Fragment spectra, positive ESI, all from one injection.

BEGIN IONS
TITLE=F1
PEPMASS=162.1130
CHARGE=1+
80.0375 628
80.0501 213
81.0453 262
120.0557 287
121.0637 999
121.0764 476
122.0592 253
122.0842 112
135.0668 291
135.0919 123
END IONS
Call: Ion formula C7H16NO3+; adduct and structure open. This scan alone may not settle the call. Retention 11.2 min.

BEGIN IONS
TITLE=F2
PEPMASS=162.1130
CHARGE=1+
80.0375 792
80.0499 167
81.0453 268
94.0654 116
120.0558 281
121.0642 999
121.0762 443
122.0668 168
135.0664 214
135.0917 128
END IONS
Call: Best ion formula, uncertain: C7H16NO3+. This spectrum alone may not be enough to confirm it. Much of the strong signal is not assigned to this ion. Retention 11.4 min.

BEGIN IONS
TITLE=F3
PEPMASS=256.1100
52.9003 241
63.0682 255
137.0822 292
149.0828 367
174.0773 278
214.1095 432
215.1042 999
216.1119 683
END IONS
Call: Ranked ion formulas (unconfirmed): C14H14N3O2+ 0.20. Retention 11.2 min.

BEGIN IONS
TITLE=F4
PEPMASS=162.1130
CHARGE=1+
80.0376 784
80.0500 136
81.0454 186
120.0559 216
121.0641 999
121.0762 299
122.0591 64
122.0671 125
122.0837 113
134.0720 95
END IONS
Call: Best ion formula, uncertain: C7H16NO3+. This spectrum alone may not be enough to confirm it. Much of the strong signal is not assigned to this ion. Retention 11.6 min.

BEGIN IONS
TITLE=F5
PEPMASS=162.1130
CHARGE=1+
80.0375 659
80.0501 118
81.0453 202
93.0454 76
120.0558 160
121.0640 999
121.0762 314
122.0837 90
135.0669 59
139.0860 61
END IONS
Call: Best ion formula, uncertain: C7H16NO3+. This spectrum alone may not be enough to confirm it. Much of the strong signal is not assigned to this ion. Retention 11.4 min.

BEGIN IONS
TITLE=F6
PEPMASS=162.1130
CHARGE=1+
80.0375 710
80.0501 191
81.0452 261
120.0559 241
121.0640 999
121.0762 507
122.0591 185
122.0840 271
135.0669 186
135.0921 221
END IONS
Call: Best ion formula, uncertain: C7H16NO3+. This spectrum alone may not be enough to confirm it. Much of the strong signal is not assigned to this ion. Retention 11.3 min.

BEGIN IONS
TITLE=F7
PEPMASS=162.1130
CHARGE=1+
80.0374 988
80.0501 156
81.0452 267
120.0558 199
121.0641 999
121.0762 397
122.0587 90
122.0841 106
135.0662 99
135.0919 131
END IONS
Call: Ion formula C7H16NO3+; adduct and structure open. This scan alone may not settle the call. Much of the strong signal is not assigned to this ion. Retention 11.3 min.

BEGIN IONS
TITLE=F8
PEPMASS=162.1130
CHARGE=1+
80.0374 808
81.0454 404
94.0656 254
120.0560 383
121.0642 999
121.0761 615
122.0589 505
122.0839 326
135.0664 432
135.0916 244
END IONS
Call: Ion formula C7H16NO3+; adduct and structure open. This scan alone may not settle the call. Much of the strong signal is not assigned to this ion. Retention 11.2 min.

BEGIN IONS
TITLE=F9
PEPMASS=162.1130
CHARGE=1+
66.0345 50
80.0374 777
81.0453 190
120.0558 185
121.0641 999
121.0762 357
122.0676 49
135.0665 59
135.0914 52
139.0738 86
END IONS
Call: Ion formula C7H16NO3+; adduct and structure open. This scan alone may not settle the call. Much of the strong signal is not assigned to this ion. Retention 11.3 min.

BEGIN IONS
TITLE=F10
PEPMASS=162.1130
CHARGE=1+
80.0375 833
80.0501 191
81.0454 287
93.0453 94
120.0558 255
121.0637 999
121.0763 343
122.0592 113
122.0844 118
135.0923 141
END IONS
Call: Best ion formula, uncertain: C7H16NO3+. This spectrum alone may not be enough to confirm it. Much of the strong signal is not assigned to this ion. Retention 11.5 min.

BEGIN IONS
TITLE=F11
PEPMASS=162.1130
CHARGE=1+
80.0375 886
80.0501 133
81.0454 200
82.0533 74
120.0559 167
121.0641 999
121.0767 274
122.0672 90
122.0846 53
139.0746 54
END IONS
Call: Best ion formula, uncertain: C7H16NO3+. This spectrum alone may not be enough to confirm it. Much of the strong signal is not assigned to this ion. Retention 11.4 min.

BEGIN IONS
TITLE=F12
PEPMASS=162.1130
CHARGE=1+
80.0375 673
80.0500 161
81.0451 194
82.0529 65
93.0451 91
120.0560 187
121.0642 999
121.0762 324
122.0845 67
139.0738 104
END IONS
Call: Ion formula C7H16NO3+; adduct and structure open. This scan alone may not settle the call. Much of the strong signal is not assigned to this ion. Retention 11.2 min.

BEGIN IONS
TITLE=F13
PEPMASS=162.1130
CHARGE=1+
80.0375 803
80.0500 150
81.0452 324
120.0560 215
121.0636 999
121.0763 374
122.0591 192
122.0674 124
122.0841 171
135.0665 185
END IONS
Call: Best ion formula, uncertain: C7H16NO3+. This spectrum alone may not be enough to confirm it. Much of the strong signal is not assigned to this ion. Retention 11.4 min.

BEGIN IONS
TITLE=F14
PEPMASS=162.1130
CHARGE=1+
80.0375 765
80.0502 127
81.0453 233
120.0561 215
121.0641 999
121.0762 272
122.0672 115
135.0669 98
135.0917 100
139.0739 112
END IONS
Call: Best ion formula, uncertain: C7H16NO3+. This scan alone may not settle the call. Much of the strong signal is not assigned to this ion. Retention 11.3 min.

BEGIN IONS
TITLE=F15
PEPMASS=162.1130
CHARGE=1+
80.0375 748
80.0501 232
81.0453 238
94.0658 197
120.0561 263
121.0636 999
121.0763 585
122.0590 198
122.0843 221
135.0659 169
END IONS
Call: Best ion formula, uncertain: C7H16NO3+. This spectrum alone may not be enough to confirm it. Much of the strong signal is not assigned to this ion. Retention 11.5 min.

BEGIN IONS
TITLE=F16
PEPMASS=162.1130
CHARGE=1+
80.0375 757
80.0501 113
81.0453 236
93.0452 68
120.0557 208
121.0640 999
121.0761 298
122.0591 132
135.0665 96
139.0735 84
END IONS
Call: Best ion formula, uncertain: C7H16NO3+. This spectrum alone may not be enough to confirm it. Much of the strong signal is not assigned to this ion. Retention 11.4 min.

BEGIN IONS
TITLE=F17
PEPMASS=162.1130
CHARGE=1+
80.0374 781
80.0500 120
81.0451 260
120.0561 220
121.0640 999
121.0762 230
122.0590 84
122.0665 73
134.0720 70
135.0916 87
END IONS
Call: Best ion formula, uncertain: C7H16NO3+. This spectrum alone may not be enough to confirm it. Much of the strong signal is not assigned to this ion. Retention 11.4 min.

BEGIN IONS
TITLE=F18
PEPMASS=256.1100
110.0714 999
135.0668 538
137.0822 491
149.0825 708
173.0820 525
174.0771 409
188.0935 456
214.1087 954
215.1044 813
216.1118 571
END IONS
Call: Reads as magnesium adduct ion (MgC18H16+). Retention 11.6 min.

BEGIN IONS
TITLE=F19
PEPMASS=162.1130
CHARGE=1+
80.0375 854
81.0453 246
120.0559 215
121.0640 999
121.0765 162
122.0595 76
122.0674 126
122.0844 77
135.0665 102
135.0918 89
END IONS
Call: Ion formula C7H16NO3+; adduct and structure open. This scan alone may not settle the call. Much of the strong signal is not assigned to this ion. Retention 11.3 min.

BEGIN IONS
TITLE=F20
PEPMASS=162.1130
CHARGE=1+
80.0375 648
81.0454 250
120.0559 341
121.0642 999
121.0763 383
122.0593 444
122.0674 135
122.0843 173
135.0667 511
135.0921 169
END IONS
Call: Best ion formula, uncertain: C7H16NO3+. This spectrum alone may not be enough to confirm it. Retention 11.5 min.

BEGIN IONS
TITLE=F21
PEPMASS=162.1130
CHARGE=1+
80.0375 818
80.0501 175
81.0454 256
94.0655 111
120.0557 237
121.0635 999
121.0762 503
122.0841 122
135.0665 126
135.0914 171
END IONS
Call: Best ion formula, uncertain: C7H16NO3+. This spectrum alone may not be enough to confirm it. Much of the strong signal is not assigned to this ion. Retention 11.3 min.

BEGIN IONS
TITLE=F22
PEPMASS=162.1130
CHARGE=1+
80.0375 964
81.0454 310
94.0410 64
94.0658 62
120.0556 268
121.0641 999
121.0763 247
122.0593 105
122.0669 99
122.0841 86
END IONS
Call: Best ion formula, uncertain: C7H16NO3+. This spectrum alone may not be enough to confirm it. Much of the strong signal is not assigned to this ion. Retention 11.5 min.

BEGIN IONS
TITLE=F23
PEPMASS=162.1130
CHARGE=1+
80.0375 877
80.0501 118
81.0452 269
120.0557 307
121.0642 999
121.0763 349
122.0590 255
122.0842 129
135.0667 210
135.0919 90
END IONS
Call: Ion formula C7H16NO3+; adduct and structure open. This scan alone may not settle the call. Much of the strong signal is not assigned to this ion. Retention 11.3 min.

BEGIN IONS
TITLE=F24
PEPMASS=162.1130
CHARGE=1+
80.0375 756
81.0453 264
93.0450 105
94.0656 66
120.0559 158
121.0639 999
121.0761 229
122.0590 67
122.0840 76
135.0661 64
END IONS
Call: Ion formula C7H16NO3+; adduct and structure open. This scan alone may not settle the call. Much of the strong signal is not assigned to this ion. Retention 11.2 min.

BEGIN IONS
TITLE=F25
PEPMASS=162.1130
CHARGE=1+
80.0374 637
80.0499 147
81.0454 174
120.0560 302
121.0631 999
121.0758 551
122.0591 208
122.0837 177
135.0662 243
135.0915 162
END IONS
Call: Ion formula C7H16NO3+; adduct and structure open. This scan alone may not settle the call. Much of the strong signal is not assigned to this ion. Retention 11.3 min.

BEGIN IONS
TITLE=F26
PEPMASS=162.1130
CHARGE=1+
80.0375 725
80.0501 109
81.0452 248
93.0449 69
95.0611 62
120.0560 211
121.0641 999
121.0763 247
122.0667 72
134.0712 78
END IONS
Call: Best ion formula, uncertain: C7H16NO3+. This spectrum alone may not be enough to confirm it. Much of the strong signal is not assigned to this ion. Retention 11.6 min.

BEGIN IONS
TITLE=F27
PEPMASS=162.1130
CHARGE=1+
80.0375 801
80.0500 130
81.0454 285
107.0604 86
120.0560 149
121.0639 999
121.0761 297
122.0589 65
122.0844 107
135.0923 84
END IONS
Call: Best ion formula, uncertain: C7H16NO3+. This scan alone may not settle the call. Much of the strong signal is not assigned to this ion. Retention 11.2 min.

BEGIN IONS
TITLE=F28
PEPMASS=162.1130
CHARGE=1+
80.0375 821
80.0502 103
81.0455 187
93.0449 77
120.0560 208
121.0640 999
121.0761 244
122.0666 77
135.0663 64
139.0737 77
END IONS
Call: Ion formula C7H16NO3+; adduct and structure open. This scan alone may not settle the call. Much of the strong signal is not assigned to this ion. Retention 11.3 min.

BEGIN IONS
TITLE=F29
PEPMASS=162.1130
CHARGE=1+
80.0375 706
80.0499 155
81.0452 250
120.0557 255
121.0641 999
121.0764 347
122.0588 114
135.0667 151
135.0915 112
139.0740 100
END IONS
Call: Best ion formula, uncertain: C7H16NO3+. This spectrum alone may not be enough to confirm it. Much of the strong signal is not assigned to this ion. Retention 11.5 min.

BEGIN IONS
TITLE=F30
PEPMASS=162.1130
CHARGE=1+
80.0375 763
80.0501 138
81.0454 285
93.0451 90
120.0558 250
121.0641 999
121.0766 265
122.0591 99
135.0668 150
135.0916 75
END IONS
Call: Best ion formula, uncertain: C7H16NO3+. This spectrum alone may not be enough to confirm it. Much of the strong signal is not assigned to this ion. Retention 11.4 min.

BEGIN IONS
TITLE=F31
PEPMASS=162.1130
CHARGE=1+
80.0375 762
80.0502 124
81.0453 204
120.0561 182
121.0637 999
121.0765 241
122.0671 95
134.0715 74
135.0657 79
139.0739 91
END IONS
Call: No annotation. Retention 11.5 min.

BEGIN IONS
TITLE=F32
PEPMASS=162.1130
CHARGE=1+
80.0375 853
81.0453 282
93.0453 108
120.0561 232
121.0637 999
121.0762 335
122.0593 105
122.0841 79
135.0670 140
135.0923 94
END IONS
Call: Best ion formula, uncertain: C7H16NO3+. This spectrum alone may not be enough to confirm it. Much of the strong signal is not assigned to this ion. Retention 11.3 min.

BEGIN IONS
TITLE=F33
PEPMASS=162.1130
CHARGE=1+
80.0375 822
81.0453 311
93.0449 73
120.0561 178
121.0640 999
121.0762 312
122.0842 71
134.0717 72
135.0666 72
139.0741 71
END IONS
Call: Best ion formula, uncertain: C7H16NO3+. This spectrum alone may not be enough to confirm it. Much of the strong signal is not assigned to this ion. Retention 11.4 min.

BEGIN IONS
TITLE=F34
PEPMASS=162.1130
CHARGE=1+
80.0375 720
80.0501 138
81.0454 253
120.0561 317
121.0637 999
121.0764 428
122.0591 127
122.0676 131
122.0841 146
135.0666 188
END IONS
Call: Best ion formula, uncertain: C7H16NO3+. This spectrum alone may not be enough to confirm it. Much of the strong signal is not assigned to this ion. Retention 11.5 min.

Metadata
Source given for the study: chemicals
Instrument: Q Exactive Plus
Preparation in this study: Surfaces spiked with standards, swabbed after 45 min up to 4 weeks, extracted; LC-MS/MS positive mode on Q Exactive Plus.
Sample: material: hydroxybupropion; setting: Metal surface; time: 2880 min; dose: 0.1 uM
Project: Swabbing Project Massive Documents data
Accession: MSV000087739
